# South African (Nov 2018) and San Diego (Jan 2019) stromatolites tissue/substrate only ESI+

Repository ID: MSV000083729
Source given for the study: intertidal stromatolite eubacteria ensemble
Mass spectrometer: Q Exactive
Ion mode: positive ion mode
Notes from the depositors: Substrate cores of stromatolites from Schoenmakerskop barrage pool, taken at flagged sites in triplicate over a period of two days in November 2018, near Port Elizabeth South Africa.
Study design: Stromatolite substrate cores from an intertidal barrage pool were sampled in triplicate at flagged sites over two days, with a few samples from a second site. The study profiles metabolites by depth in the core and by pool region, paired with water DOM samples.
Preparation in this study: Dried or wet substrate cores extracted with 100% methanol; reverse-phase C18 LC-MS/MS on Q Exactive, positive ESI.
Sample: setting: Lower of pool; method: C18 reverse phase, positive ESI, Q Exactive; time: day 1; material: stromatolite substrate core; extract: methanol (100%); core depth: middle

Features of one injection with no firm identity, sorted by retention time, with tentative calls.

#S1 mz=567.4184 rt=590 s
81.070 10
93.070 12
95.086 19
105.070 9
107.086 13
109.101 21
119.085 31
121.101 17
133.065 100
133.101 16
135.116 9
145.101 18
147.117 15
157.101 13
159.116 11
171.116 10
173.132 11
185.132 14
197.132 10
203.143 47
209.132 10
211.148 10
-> [M+H]+ of C40H54O2; a weak lead is 4'-hydroxyechinenone, CC(C=CC=C(C)C=CC1=C(C)C(=O)CCC1(C)C)=CC=CC=C(C)C=CC=C(C)C=CC1=C(C)C(O)CCC1(C)C or something close to it. Likely class: Prenol lipids. (p = 0.51).
Peaks: 211.148 C16H19+; 209.132 C16H17+; 203.143 C14H19O+; 197.132 C15H17+; 185.132 C14H17+; 173.132 C13H17+; 171.116 C13H15+; 159.116 C12H15+; 157.101 C12H13+; 147.117 C11H15+; 145.101 C11H13+; 135.116 C10H15+; 133.101 C10H13+; 133.065 C9H9O+; 121.101 C9H13+; 119.085 C9H11+; 109.101 C8H13+; 107.086 C8H11+; 105.070 C8H9+; 95.086 C7H11+; 93.070 C7H9+; 81.070 C6H9+
Candidates for C40H54O2 [M+H]+, with the chance of each: 3'-Hydroxyechinenone, CC(C=CC=C(C)C=CC1=C(C)CC(O)CC1(C)C)=CC=CC=C(C)C=CC=C(C)C=CC1=C(C)C(=O)CCC1(C)C: 0.17; 4'-hydroxyechinenone, CC(C=CC=C(C)C=CC1=C(C)C(=O)CCC1(C)C)=CC=CC=C(C)C=CC=C(C)C=CC1=C(C)C(O)CCC1(C)C: 0.10; CC(C=CC=C(C)C=CC1=C(C)C(=O)CCC1(C)C)=CC=CC=C(C)C=CC=C(C)C=CC1=C(C)CCC(O)C1(C)C: 0.04; other: 0.69

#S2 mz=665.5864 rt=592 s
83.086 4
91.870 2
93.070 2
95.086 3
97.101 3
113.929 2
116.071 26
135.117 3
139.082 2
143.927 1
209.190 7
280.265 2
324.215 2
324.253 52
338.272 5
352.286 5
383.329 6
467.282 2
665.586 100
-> Fragments with one fitting formula: 135.117 C10H15+, 116.071 C5H10NO2+, 97.101 C7H13+, 95.086 C7H11+, 83.086 C6H11+.

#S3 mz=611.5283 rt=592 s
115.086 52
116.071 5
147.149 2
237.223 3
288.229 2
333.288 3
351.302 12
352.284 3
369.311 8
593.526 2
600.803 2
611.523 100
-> Formula candidates: C36H72N2O3P+ (78% of fragment height). The first would be C36H71N2O3P as [M+H]+. Fragments with one fitting formula: 116.071 C5H10NO2+, 115.086 C5H11N2O+.

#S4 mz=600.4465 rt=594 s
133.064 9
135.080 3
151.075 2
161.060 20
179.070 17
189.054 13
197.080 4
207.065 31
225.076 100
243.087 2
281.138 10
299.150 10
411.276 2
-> Likely formula C33H58O8 ([M+NH4]+, ion C33H62NO8+). Likely class: Carboxylic acids and derivatives. (p = 0.82).
Peaks: 299.150 C15H23O6+; 281.138 C15H21O5+; 225.076 C11H13O5+; 207.065 C11H11O4+; 197.080 C10H13O4+; 189.054 C11H9O3+; 179.070 C10H11O3+; 161.060 C10H9O2+; 133.064 C9H9O+

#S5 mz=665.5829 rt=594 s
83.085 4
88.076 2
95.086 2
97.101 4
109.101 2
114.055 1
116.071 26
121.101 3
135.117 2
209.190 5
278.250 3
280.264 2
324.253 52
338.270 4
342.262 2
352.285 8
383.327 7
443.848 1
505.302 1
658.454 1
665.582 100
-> Formula candidates: C40H77N2O5+ (88% of fragment height). Fragments with one fitting formula: 121.101 C9H13+, 116.071 C5H10NO2+, 97.101 C7H13+, 83.085 C6H11+.

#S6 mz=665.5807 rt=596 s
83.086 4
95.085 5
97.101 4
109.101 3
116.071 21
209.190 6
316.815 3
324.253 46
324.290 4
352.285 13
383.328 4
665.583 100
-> Formula candidates: C40H77N2O5+ (95% of fragment height). Fragments with one fitting formula: 116.071 C5H10NO2+, 109.101 C8H13+, 97.101 C7H13+, 95.085 C7H11+, 83.086 C6H11+.

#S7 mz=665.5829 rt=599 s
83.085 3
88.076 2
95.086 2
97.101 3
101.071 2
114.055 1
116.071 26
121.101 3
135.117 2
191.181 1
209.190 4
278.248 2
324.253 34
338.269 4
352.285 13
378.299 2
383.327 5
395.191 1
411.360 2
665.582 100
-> Formula candidates: C40H77N2O5+ (91% of fragment height). If C40H77N2O5+: fragment formulas: 383.327 C22H43N2O3+, 378.299 C23H40NO3+, 352.285 C21H38NO3+, 338.269 C20H36NO3+, 324.253 C19H34NO3+, 278.248 C18H32NO+, 209.190 C14H25O+, 135.117 C10H15+, 121.101 C9H13+, 116.071 C5H10NO2+, 101.071 C4H9N2O+, 97.101 C7H13+, 95.086 C7H11+, 88.076 C4H10NO+, 83.085 C6H11+.

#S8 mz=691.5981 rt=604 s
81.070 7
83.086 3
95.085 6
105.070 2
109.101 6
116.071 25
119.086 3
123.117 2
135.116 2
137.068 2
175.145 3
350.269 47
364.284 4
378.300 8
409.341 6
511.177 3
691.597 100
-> Formula candidates: C42H79N2O5+ (96% of fragment height). If C42H79N2O5+: fragments: 409.341 C24H45N2O3+, 378.300 C23H40NO3+, 364.284 C22H38NO3+, 350.269 C21H36NO3+, 175.145 C8H19N2O2+, 135.116 C10H15+, 123.117 C9H15+, 119.086 C9H11+, 116.071 C5H10NO2+, 109.101 C8H13+, 105.070 C8H9+, 95.085 C7H11+, 83.086 C6H11+, 81.070 C6H9+.

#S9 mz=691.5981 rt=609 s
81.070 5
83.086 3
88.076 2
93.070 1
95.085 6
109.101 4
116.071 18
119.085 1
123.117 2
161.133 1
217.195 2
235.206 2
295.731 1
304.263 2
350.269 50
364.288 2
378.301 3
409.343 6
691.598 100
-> Formula candidates: C42H79N2O5+ (95% of fragment height). Fragments with one fitting formula: 116.071 C5H10NO2+, 109.101 C8H13+, 95.085 C7H11+, 83.086 C6H11+, 81.070 C6H9+.

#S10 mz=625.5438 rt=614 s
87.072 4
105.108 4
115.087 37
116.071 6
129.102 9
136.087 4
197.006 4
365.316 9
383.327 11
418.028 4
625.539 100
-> Fragments with one fitting formula: 136.087 C7H10N3+, 129.102 C6H13N2O+, 116.071 C5H10NO2+, 115.087 C5H11N2O+.

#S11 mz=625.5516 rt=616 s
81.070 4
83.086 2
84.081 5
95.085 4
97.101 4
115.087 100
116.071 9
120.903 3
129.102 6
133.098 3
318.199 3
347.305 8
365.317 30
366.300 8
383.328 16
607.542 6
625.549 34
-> Likely formula C37H72N2O5 ([M+H]+, ion C37H73N2O5+). Likely class: Carboxylic acids and derivatives. (p = 0.96).
Peaks: 625.549 C37H73N2O5+ (precursor); 607.542 C37H71N2O4+ loss of H2O; 383.328 C22H43N2O3+; 366.300 C22H40NO3+; 365.317 C22H41N2O2+; 129.102 C6H13N2O+; 116.071 C5H10NO2+; 115.087 C5H11N2O+; 97.101 C7H13+; 84.081 C5H10N+; 81.070 C6H9+
Candidates for C37H72N2O5 [M+H]+, with the chance of each: Ornithine-containing lipid, CC(C)CCCCCCCCCCCC(=O)OC(CCCCCCCCCCCC(C)C)CC(=O)NC(CCCN)C(=O)O: 0.13; other: 0.87

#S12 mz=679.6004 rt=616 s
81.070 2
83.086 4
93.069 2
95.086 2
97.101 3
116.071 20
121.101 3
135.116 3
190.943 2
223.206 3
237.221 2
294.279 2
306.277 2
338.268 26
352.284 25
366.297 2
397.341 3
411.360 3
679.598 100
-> Formula candidates: C41H79N2O5+ (92% of fragment height). Fragments with one fitting formula: 135.116 C10H15+, 121.101 C9H13+, 116.071 C5H10NO2+, 97.101 C7H13+, 95.086 C7H11+, 93.069 C7H9+, 83.086 C6H11+, 81.070 C6H9+.

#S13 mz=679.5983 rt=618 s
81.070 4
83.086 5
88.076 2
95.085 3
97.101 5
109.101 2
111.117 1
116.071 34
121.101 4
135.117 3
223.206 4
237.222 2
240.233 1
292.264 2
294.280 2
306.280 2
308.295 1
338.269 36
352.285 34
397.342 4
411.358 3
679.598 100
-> Best ion formula, uncertain: C41H79N2O5+. (p = 0.59).
Peaks: 679.598 C41H79N2O5+ (precursor); 411.358 C24H47N2O3+; 397.342 C23H45N2O3+; 352.285 C21H38NO3+; 338.269 C20H36NO3+; 306.280 C20H36NO+; 294.280 C19H36NO+; 292.264 C19H34NO+; 237.222 C16H29O+; 223.206 C15H27O+; 135.117 C10H15+; 121.101 C9H13+; 116.071 C5H10NO2+; 109.101 C8H13+; 97.101 C7H13+; 95.085 C7H11+; 88.076 C4H10NO+; 83.086 C6H11+; 81.070 C6H9+
Candidates for C41H78N2O5 [M+H]+, with the chance of each: CCCCCCCCC=CCCCCCCCC(=O)OC(CCCCCCCCC)CCCCCCCC(=O)NC(CCCN)C(=O)O: 0.13; CCCCCCCCC=CCCCCCCCC(=O)OC(CCCCCCCCCCCCCCC)CC(=O)NC(CCCN)C(=O)O (in silico): 0.04; other: 0.83

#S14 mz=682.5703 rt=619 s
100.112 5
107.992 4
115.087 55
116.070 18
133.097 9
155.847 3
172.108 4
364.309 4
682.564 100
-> Fragments with one fitting formula: 133.097 C5H13N2O2+, 116.070 C5H10NO2+, 115.087 C5H11N2O+, 100.112 C6H14N+.

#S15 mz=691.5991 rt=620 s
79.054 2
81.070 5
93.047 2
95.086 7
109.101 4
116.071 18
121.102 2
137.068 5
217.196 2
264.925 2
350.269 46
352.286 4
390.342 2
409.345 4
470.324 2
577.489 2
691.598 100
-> Fragments with one fitting formula: 116.071 C5H10NO2+, 109.101 C8H13+, 95.086 C7H11+, 81.070 C6H9+.

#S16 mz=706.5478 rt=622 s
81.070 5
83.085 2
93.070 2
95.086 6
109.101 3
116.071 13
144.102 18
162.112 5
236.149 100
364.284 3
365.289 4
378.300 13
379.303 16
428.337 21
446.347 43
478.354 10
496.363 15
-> Fragments with one fitting formula: 144.102 C7H14NO2+, 116.071 C5H10NO2+, 95.086 C7H11+, 81.070 C6H9+.

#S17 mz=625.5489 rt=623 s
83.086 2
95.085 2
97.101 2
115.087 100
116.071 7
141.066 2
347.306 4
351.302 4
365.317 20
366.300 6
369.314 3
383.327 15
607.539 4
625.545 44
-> Likely formula C37H72N2O5 ([M+H]+, ion C37H73N2O5+). Likely class: Carboxylic acids and derivatives. (p = 0.98).
Peaks: 625.545 C37H73N2O5+ (precursor); 383.327 C22H43N2O3+; 366.300 C22H40NO3+; 365.317 C22H41N2O2+; 351.302 C21H39N2O2+; 116.071 C5H10NO2+; 115.087 C5H11N2O+
Candidates for C37H72N2O5 [M+H]+, with the chance of each: Ornithine-containing lipid, CC(C)CCCCCCCCCCCC(=O)OC(CCCCCCCCCCCC(C)C)CC(=O)NC(CCCN)C(=O)O: 0.14; CCCCCCCCCCCCCCCC(=O)OC(CCCCCCCC)CCCCCCC(=O)NC(CCCN)C(=O)O: 0.04; other: 0.82

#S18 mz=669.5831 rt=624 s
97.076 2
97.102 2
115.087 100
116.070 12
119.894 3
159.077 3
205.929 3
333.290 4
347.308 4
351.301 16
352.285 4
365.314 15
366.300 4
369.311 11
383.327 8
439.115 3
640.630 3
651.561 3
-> Fragments with one fitting formula: 116.070 C5H10NO2+, 115.087 C5H11N2O+.

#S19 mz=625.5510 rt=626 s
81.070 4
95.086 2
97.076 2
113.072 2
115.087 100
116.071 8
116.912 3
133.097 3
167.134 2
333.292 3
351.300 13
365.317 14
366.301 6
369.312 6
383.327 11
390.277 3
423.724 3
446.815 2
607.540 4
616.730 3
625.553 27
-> Likely formula C37H72N2O5 ([M+H]+, ion C37H73N2O5+). Likely class: Carboxylic acids and derivatives. (p = 0.97).
Peaks: 625.553 C37H73N2O5+ (precursor); 383.327 C22H43N2O3+; 369.312 C21H41N2O3+; 366.301 C22H40NO3+; 365.317 C22H41N2O2+; 351.300 C21H39N2O2+; 116.071 C5H10NO2+; 115.087 C5H11N2O+
Candidates for C37H72N2O5 [M+H]+, with the chance of each: Ornithine-containing lipid, CC(C)CCCCCCCCCCCC(=O)OC(CCCCCCCCCCCC(C)C)CC(=O)NC(CCCN)C(=O)O: 0.14; CCCCCCCCCCCCCCCC(=O)OC(CCCCCCCC)CCCCCCC(=O)NC(CCCN)C(=O)O: 0.04; other: 0.82

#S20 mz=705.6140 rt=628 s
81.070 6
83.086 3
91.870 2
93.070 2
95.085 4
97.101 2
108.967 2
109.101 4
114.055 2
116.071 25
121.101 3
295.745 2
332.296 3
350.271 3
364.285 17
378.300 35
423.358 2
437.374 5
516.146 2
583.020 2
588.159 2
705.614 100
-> Formula candidates: C43H81N2O5+ (84% of fragment height). Fragments with one fitting formula: 121.101 C9H13+, 116.071 C5H10NO2+, 109.101 C8H13+, 97.101 C7H13+, 95.085 C7H11+, 93.070 C7H9+, 83.086 C6H11+, 81.070 C6H9+.

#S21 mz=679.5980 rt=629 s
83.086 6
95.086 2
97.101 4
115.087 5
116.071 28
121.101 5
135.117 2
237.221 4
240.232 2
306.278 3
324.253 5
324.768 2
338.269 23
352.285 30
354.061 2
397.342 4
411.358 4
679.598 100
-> Formula candidates: C41H79N2O5+ (94% of fragment height). If C41H79N2O5+: assigned ions: 411.358 C24H47N2O3+, 397.342 C23H45N2O3+, 352.285 C21H38NO3+, 338.269 C20H36NO3+, 324.253 C19H34NO3+, 306.278 C20H36NO+, 240.232 C15H30NO+, 237.221 C16H29O+, 135.117 C10H15+, 121.101 C9H13+, 116.071 C5H10NO2+, 115.087 C5H11N2O+, 97.101 C7H13+, 95.086 C7H11+, 83.086 C6H11+.

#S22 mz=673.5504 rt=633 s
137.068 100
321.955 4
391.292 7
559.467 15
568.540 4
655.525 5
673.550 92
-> Best ion formula, uncertain: C39H74N2NaO5+. This ion alone may not settle the call. (p = 0.51).
Peaks: 673.550 C39H74N2NaO5+ (precursor); 559.467 C34H64NaO4+ loss of C5H10N2O; 391.292 C21H40N2NaO3+; 137.068 C5H10N2NaO+
